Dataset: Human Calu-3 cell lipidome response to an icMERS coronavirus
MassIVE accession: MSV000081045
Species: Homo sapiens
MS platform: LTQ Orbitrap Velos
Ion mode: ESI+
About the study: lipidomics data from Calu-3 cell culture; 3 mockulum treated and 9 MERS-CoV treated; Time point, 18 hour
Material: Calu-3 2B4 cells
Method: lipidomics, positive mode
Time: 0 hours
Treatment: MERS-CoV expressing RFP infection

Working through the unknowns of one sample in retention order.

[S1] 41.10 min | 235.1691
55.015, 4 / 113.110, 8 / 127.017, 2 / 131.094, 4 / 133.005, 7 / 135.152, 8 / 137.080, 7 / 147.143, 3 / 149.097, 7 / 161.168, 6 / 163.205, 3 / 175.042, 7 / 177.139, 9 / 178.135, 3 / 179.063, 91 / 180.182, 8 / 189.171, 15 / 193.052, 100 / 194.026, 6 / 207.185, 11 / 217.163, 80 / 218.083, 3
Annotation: Ion formula probably C15H23O2+. This scan alone may not settle the call. Some main peaks are unassigned, so the spectrum may be mixed.

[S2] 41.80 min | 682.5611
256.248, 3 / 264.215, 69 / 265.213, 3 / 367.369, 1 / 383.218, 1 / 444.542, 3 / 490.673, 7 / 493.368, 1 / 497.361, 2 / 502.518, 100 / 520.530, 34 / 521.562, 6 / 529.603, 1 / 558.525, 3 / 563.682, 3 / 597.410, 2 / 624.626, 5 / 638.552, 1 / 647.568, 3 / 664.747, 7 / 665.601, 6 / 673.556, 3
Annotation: Reads as inorganic or metal-containing ion. (p = 0.80)

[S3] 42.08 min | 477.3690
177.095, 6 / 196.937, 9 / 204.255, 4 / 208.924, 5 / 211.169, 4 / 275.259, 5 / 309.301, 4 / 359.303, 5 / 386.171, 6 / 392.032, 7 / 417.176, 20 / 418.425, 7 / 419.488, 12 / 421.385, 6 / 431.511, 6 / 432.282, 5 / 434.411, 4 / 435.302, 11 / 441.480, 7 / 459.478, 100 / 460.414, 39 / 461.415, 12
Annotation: Ion formula probably C28H49N2O4+. This scan alone may not settle the call. Some main peaks are unassigned, so the spectrum may be mixed.

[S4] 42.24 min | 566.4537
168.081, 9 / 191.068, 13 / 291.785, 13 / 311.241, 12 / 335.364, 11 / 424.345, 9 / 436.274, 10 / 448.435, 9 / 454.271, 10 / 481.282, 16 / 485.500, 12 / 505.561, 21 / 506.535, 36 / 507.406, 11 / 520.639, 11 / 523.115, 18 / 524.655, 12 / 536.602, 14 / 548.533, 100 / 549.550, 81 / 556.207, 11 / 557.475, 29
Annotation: The ion is C30H65NO6P+. This scan alone may not settle the call. Some main peaks are unassigned, so the spectrum may be mixed.

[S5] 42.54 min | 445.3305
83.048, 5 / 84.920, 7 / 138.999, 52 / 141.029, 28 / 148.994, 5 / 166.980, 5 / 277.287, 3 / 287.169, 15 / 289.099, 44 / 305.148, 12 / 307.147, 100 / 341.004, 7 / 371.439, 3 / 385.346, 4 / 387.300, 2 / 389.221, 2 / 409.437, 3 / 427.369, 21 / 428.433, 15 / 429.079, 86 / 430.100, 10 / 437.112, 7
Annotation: Ion formula probably C28H45O4+. This scan alone may not settle the call. Some main peaks are unassigned, so the spectrum may be mixed.

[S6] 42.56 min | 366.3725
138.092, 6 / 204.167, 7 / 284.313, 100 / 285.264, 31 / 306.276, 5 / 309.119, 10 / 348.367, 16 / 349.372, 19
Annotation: The ion is C24H48NO+. This scan alone may not settle the call.

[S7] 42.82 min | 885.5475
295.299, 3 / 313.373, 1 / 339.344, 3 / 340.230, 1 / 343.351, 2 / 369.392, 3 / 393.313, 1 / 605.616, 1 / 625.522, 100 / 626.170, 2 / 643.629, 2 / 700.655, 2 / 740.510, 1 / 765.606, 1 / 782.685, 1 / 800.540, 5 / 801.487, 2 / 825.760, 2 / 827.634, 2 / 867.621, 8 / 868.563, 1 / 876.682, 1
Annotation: Ion formula probably C47H82O13P+.

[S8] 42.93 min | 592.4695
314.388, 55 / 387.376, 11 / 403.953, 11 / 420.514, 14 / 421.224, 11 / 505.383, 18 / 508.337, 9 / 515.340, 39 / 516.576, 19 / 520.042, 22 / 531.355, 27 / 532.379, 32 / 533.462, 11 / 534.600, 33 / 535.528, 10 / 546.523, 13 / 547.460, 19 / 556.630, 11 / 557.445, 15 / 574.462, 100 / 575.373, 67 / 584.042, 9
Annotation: The ion is C32H67NO6P+. This scan alone may not settle the call. Some main peaks are unassigned, so the spectrum may be mixed.

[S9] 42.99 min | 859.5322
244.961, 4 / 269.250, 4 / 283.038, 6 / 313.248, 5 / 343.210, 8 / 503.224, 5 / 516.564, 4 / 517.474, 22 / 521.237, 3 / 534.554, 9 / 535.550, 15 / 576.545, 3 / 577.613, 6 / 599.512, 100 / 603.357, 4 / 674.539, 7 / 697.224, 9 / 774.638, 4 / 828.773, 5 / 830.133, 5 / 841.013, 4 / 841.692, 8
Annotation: Ion formula probably C45H80O13P+.

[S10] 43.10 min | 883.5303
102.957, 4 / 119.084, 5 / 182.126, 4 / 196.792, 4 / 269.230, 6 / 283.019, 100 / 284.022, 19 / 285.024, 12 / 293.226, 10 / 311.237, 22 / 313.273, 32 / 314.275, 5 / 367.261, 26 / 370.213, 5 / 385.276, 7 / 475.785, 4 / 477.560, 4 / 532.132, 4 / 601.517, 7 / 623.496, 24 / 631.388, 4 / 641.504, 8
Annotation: The ion is C47H80O13P+.

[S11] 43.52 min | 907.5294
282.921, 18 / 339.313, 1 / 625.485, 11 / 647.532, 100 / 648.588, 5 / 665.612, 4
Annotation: Likely formula C47H81O13P ([M+Na]+, ion C47H81NaO13P+). Class: Glycerophospholipids. This scan alone may not settle the call. (p = 0.91)

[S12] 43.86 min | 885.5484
283.021, 2 / 343.228, 7 [C22H31O3+] / 369.310, 5 / 545.414, 2 / 547.146, 2 / 563.342, 2 / 624.524, 3 / 625.545, 100 / 626.838, 2 / 643.684, 2 / 715.683, 2 / 731.578, 4 / 766.674, 3 / 798.059, 2 / 800.532, 10 / 801.476, 3 / 809.353, 2 / 826.740, 3 / 827.512, 2 / 867.634, 11 / 868.507, 2 / 881.641, 2
Annotation: Likely formula C47H81O13P ([M+H]+, ion C47H82O13P+). Class: Glycerophospholipids. This scan alone may not settle the call. (p = 0.92)

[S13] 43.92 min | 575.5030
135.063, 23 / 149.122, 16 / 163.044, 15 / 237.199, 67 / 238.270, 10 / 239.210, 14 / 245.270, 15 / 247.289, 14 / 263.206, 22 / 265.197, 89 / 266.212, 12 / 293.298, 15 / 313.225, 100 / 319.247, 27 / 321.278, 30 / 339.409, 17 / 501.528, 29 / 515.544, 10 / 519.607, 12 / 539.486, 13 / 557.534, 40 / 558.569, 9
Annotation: Ion formula probably C37H67O4+. This scan alone may not settle the call.

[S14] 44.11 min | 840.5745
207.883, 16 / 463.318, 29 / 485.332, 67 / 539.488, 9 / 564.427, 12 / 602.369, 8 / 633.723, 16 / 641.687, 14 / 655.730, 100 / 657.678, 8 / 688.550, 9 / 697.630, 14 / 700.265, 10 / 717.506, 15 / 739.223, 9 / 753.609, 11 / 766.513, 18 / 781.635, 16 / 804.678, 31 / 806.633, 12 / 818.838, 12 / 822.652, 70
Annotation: Ion formula probably C46H83NO10P+. This scan alone may not settle the call. Some main peaks are unassigned, so the spectrum may be mixed.

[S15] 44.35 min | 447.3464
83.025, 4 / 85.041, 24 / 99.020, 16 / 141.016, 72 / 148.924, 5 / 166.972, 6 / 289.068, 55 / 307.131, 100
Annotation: Ion formula probably C28H47O4+. This scan alone may not settle the call. Some main peaks are unassigned, so the spectrum may be mixed.

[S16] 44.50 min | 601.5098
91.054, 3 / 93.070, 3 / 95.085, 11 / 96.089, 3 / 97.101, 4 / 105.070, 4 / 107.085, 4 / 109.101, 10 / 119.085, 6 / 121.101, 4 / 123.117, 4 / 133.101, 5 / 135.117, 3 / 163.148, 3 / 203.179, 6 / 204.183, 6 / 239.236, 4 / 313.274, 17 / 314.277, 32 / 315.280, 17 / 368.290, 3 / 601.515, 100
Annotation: Fragments with one fitting formula: 163.148 C12H19+, 135.117 C10H15+, 133.101 C10H13+, 123.117 C9H15+, 121.101 C9H13+, 119.085 C9H11+, 109.101 C8H13+, 107.085 C8H11+, 105.070 C8H9+, 97.101 C7H13+, 95.085 C7H11+, 93.070 C7H9+, 91.054 C7H7+. No confident formula. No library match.

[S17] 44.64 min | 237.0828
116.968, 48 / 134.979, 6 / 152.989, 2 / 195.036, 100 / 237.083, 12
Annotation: Reads as calcium adduct ion (CaC8H21O3S+). (p = 0.93)

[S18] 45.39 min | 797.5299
120.966, 26 / 135.116, 1 / 184.073, 2 / 195.003, 6 [C3H9NaO6P+] / 265.252, 2 / 339.289, 100 [C21H39O3+] / 361.271, 13 [C21H38NaO3+] / 441.237, 2 / 459.248, 72 [C21H41NaO7P+]
Annotation: Ion formula probably C42H79NaO10P+.

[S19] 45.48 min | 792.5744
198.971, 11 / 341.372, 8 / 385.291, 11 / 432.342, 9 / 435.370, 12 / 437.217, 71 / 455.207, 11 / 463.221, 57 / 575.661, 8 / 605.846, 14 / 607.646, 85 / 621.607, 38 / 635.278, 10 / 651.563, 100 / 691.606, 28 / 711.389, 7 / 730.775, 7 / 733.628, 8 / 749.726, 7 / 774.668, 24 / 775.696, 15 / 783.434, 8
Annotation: Ion formula probably C42H83NO10P+.

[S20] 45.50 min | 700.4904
495.515, 2 / 517.498, 12 [C35H65O2+] / 518.562, 1 / 641.476, 100 / 642.499, 11 / 682.677, 1 / 683.610, 1
Annotation: Probably PC 28:0, C36H72NO8P, as [M+Na]+. This scan alone may not settle the call. (p = 0.86)

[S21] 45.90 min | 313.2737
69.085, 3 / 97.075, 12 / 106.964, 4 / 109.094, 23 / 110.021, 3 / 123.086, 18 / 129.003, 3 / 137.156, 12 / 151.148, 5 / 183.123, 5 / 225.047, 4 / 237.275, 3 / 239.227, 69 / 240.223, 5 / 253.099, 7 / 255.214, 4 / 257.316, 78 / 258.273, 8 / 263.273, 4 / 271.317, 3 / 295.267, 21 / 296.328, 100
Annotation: The ion is C19H37O3+. This scan alone may not settle the call.

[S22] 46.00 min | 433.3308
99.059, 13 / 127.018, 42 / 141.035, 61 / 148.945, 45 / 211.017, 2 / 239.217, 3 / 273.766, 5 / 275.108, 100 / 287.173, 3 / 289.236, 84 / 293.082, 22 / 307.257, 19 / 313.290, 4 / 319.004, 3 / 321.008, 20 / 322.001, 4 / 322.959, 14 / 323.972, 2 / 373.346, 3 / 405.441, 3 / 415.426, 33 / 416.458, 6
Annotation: Ion formula probably C27H45O4+. Some main peaks are unassigned, so the spectrum may be mixed.
